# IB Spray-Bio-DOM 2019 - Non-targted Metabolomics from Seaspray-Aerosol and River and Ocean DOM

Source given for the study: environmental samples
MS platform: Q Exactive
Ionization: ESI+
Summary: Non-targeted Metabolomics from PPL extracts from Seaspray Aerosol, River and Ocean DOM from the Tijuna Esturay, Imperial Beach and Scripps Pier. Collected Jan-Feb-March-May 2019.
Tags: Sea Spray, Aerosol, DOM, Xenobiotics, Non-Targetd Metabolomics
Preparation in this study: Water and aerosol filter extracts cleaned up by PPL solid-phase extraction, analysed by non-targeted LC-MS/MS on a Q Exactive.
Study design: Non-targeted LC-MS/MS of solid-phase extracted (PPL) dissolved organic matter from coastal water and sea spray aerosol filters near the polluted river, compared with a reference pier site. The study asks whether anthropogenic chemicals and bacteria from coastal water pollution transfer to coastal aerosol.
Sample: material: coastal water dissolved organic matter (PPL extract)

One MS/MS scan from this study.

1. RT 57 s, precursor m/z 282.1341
86.0967 2 C5H12N+
88.0218 3
114.0914 2 C6H12NO+
132.1019 2 C6H14NO2+
134.0271 12
136.0619 4
136.0759 2 C8H10NO+
148.0759 2 C9H10NO+
149.0964 2 C10H13O+
151.0755 3 C9H11O2+
160.0760 2 C10H10NO+
164.0706 2 C9H10NO2+
176.1284 4
178.0865 5 C10H12NO2+
180.0880 2
194.1178 5 C11H16NO2+ (loss of C3H4O3)
218.1178 4 C13H16NO2+ (loss of CH2O2 + H2O)
220.1539 2
222.1139 3
224.0918 6 C11H14NO4+ (loss of C3H6O)
236.0913 4 C12H14NO4+ (loss of C2H6O)
236.1282 11 C13H18NO3+ (loss of CH2O2)
246.1129 2 C14H16NO3+ (loss of 2 H2O)
264.0867 10
264.1260 6
264.1614 3
265.0841 2
282.1341 100 C14H20NO5+ (precursor)
Annotation: Ion formula probably C14H20NO5+.
Ranked candidates for C14H19NO5 [M+H]+: CC(=O)CC(C)NC(Cc1ccc(O)c(O)c1)C(=O)O, p=14%; none of these, p=86%
